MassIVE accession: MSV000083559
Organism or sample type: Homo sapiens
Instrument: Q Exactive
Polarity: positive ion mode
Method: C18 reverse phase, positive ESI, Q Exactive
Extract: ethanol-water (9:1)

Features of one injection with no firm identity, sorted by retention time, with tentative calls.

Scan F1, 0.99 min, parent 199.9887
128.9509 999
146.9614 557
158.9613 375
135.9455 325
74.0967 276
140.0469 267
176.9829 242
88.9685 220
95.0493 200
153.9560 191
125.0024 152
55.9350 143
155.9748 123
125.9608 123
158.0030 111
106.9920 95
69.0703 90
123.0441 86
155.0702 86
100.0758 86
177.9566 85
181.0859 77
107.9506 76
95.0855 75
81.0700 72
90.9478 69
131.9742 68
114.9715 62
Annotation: Likely inorganic or metal-containing ion. Confidence 0.80.

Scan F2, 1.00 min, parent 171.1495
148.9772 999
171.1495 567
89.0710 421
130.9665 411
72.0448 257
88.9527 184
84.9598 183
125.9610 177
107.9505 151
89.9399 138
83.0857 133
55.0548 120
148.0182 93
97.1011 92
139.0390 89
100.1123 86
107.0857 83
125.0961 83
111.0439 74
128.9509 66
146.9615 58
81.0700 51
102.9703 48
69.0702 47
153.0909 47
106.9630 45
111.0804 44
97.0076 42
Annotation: Ion formula probably C9H19N2O+. Some main peaks are unassigned, so the spectrum may be mixed.

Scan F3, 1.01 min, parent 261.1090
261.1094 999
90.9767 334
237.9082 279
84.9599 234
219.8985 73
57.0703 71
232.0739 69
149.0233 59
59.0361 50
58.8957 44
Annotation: Ion formula C13H18NaO4+; adduct and structure open. This ion alone may not settle the call.

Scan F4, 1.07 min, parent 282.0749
282.0753 999 C16H12NO4+ precursor
238.0863 445 C15H12NO2+ (loss of CO2)
89.0598 157
239.0902 98
133.0858 56
210.0549 55 C13H8NO2+ (loss of C3H4O2)
210.0911 52 C14H12NO+ (loss of C2O3)
87.0440 24
232.9282 19
107.0855 18
69.0704 18
107.0495 17
95.0491 16
109.1009 16
265.1445 16
95.0854 15
165.0906 15
83.0853 14
151.0768 14
121.1011 13
81.0696 13
73.0284 12
97.0649 12
182.0593 12
69.0338 11
135.1172 11
Annotation: Ion formula probably C16H12NO4+. Confidence 0.63.

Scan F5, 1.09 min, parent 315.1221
149.0598 999 C9H9O2+ (piece *CCOC(=O)c1ccccc1)
105.0336 150 C7H5O+ benzoyl
150.0632 103
Annotation: Likely Diethylene glycol dibenzoate, O=C(OCCOCCOC(=O)c1ccccc1)c1ccccc1 (C18H18O5, [M+H]+). Confidence 0.84.
Ranked candidates for C18H18O5 [M+H]+: Diethylene glycol dibenzoate, O=C(OCCOCCOC(=O)c1ccccc1)c1ccccc1, p=0.84 | something else, p=0.16

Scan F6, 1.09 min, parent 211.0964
149.0599 999 C9H9O2+ (loss of C2H6O2)
105.0336 598 C7H5O+
150.0631 118
114.0552 65
106.0369 51
99.0444 36
186.9651 30
95.0493 29
109.1012 26
87.0441 21
Annotation: [M+H]+ of C11H14O4; best candidate, uncertain: 2-(2-Hydroxyethoxy)ethyl benzoate, O=C(OCCOCCO)c1ccccc1. Likely class: Benzene and substituted derivatives. Confidence 0.62.
Ranked candidates for C11H14O4 [M+H]+: 2-(2-Hydroxyethoxy)ethyl benzoate, O=C(OCCOCCO)c1ccccc1, p=0.62 | something else, p=0.38

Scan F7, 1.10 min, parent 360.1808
163.0754 999 C10H11O2+
105.0336 405 C7H5O+
149.0598 239 C9H9O2+
164.0787 53
243.0128 34
325.2857 28
75.9089 21
Annotation: [M+NH4]+ of C20H22O5; best candidate, uncertain: Di(propylene glycol) dibenzoate, CC(COCC(C)OC(=O)c1ccccc1)OC(=O)c1ccccc1. Likely class: Benzene and substituted derivatives. Confidence 0.62.
Ranked candidates for C20H22O5 [M+NH4]+: Di(propylene glycol) dibenzoate, CC(COCC(C)OC(=O)c1ccccc1)OC(=O)c1ccccc1, p=0.62 | 2-(2-benzoyloxypropoxy)propyl benzoate, CC(COC(=O)c1ccccc1)OCC(C)OC(=O)c1ccccc1, p=0.14 | 2-(1-benzoyloxypropan-2-yloxy)propyl benzoate, CC(COC(=O)c1ccccc1)OC(C)COC(=O)c1ccccc1, p=0.06 | 3-(3-benzoyloxypropoxy)propyl benzoate, O=C(OCCCOCCCOC(=O)c1ccccc1)c1ccccc1, p=0.04 | something else, p=0.14

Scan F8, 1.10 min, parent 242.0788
242.0789 999 C12H13NNaO3+ precursor
123.0804 250 C8H11O+
99.0441 218 C5H7O2+
81.0700 116 C6H9+
97.0647 106 C6H9O+
217.9601 94
207.1019 93
95.0856 90 C7H11+
127.0757 80 C7H11O2+
149.0958 79 C10H13O+ (loss of C2NNaO2)
109.0646 77 C7H9O+
107.0857 75 C8H11+
210.1119 74
95.0494 72 C6H7O+
181.0863 68
194.9435 67
207.1375 66
71.0495 64 C4H7O+
231.7621 64
69.0704 60 C5H9+
181.1251 59
119.0863 56 C9H11+
111.0444 56 C6H7O2+
55.0547 47 C4H7+
Annotation: Ion formula probably C12H13NNaO3+. Confidence 0.64.

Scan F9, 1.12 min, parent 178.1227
178.1228 999 C11H16NO+ precursor
119.0492 454 C8H7O+ (piece *CC(=O)c1ccccc1)
128.9509 203
58.0656 186 C3H8N+ dimethyliminium
146.9614 140
105.0336 138 C7H5O+ benzoyl
91.0543 105 C7H7+ (loss of C4H9NO)
135.9456 93
73.0287 71
153.9561 63
55.9350 62
147.0443 44
120.0526 44
88.9685 39
125.9609 34
155.9748 29
149.0121 29
107.9505 27
158.9615 25
161.0597 25
113.9638 21
114.9714 18
72.9375 18
88.0216 18
172.9524 18
59.0734 17
59.0496 16
133.1006 16
Annotation: Likely trimethyl(phenacyl)azanium, C[N+](C)(C)CC(=O)c1ccccc1 (C11H16NO, [M]+). Confidence 0.76.
Ranked candidates for C11H16NO [M]+: trimethyl(phenacyl)azanium, C[N+](C)(C)CC(=O)c1ccccc1, p=0.76 | something else, p=0.24

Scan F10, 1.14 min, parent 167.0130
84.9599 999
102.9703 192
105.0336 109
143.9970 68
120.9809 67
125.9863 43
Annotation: Likely inorganic or metal-containing ion. Confidence 0.80.

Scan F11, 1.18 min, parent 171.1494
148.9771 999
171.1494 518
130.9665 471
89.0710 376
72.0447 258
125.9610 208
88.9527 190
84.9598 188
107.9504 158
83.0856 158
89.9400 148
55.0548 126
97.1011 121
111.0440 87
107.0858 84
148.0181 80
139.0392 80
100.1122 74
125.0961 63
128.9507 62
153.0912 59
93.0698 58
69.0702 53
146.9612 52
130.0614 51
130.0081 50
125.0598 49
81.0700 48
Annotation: Ion formula probably C9H19N2O+. Some main peaks are unassigned, so the spectrum may be mixed.

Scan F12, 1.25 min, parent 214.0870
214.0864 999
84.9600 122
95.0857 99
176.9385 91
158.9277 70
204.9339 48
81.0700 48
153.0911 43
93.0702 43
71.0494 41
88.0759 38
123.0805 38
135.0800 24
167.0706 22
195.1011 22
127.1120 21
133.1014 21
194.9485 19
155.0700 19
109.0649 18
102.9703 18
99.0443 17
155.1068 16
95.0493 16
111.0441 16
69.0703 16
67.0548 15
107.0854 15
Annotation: Fragments with one fitting formula: 93.0702 C7H9+, 88.0759 C4H10NO+, 81.0700 C6H9+, 67.0548 C5H7+.

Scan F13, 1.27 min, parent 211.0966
149.0599 999 C9H9O2+ (loss of C2H6O2)
105.0336 596 C7H5O+
150.0632 118
106.0369 45
95.0492 40 C6H7O+
109.1012 28
135.1171 24
95.0855 22
Annotation: [M+H]+ of C11H14O4; best candidate, uncertain: 2-(2-Hydroxyethoxy)ethyl benzoate, O=C(OCCOCCO)c1ccccc1. Likely class: Benzene and substituted derivatives. Confidence 0.62.
Ranked candidates for C11H14O4 [M+H]+: 2-(2-Hydroxyethoxy)ethyl benzoate, O=C(OCCOCCO)c1ccccc1, p=0.62 | something else, p=0.38

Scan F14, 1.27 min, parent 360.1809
163.0756 999 C10H11O2+
105.0337 376 C7H5O+
149.0596 335 C9H9O2+
302.7642 41
164.0795 40
182.8109 37
340.9896 35
76.9466 30
117.9007 30
69.0130 27
Annotation: [M+NH4]+ of C20H22O5; best candidate, uncertain: Di(propylene glycol) dibenzoate, CC(COCC(C)OC(=O)c1ccccc1)OC(=O)c1ccccc1. Likely class: Benzene and substituted derivatives. Confidence 0.61.
Ranked candidates for C20H22O5 [M+NH4]+: Di(propylene glycol) dibenzoate, CC(COCC(C)OC(=O)c1ccccc1)OC(=O)c1ccccc1, p=0.61 | 2-(2-benzoyloxypropoxy)propyl benzoate, CC(COC(=O)c1ccccc1)OCC(C)OC(=O)c1ccccc1, p=0.14 | 2-(1-benzoyloxypropan-2-yloxy)propyl benzoate, CC(COC(=O)c1ccccc1)OC(C)COC(=O)c1ccccc1, p=0.06 | 3-(3-benzoyloxypropoxy)propyl benzoate, O=C(OCCCOCCCOC(=O)c1ccccc1)c1ccccc1, p=0.04 | something else, p=0.15

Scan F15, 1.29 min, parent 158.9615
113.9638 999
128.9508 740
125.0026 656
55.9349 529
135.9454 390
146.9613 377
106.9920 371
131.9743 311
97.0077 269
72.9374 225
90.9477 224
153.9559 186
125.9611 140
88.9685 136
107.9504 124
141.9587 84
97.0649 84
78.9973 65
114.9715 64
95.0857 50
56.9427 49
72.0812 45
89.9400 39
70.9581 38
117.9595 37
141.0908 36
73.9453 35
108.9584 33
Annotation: Likely inorganic or metal-containing ion. Confidence 0.80.

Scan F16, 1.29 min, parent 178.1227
178.1227 999 C11H16NO+ precursor
119.0492 446 C8H7O+ (piece *CC(=O)c1ccccc1)
58.0656 177 C3H8N+ dimethyliminium
128.9508 157
146.9614 109
91.0543 107 C7H7+ (loss of C4H9NO)
105.0336 102 C7H5O+ benzoyl
135.9455 73
73.0288 60
153.9558 48
55.9349 43
120.0524 37
147.0443 37
88.9686 35
158.9616 22
149.0121 22
125.9613 21
155.9747 21
161.0598 20
55.0183 19 C3H3O+
133.1011 18
59.0735 18
114.9714 18
105.0699 17
90.9477 16
72.9375 14
113.9637 13
149.0233 12
Annotation: Likely trimethyl(phenacyl)azanium, C[N+](C)(C)CC(=O)c1ccccc1 (C11H16NO, [M]+). Confidence 0.76.
Ranked candidates for C11H16NO [M]+: trimethyl(phenacyl)azanium, C[N+](C)(C)CC(=O)c1ccccc1, p=0.76 | something else, p=0.24

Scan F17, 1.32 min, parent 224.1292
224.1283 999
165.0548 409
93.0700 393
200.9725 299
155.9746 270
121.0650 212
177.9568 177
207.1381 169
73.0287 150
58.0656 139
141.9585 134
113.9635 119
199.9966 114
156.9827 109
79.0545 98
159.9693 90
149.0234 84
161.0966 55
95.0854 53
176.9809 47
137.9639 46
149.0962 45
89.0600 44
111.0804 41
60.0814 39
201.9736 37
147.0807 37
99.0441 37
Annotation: Ion formula probably C12H18NO3+.

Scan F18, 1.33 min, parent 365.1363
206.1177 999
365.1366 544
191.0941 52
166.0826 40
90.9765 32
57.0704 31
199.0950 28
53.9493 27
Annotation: Ion formula C20H22NaO5+; adduct and structure open. This ion alone may not settle the call. Some main peaks are unassigned, so the spectrum may be mixed.

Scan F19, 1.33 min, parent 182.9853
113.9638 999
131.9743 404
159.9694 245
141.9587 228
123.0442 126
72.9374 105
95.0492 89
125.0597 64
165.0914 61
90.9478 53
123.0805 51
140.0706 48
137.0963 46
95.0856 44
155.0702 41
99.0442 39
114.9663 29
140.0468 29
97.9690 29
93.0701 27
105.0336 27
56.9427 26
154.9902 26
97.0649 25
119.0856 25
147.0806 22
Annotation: Likely inorganic or metal-containing ion. Confidence 0.80.
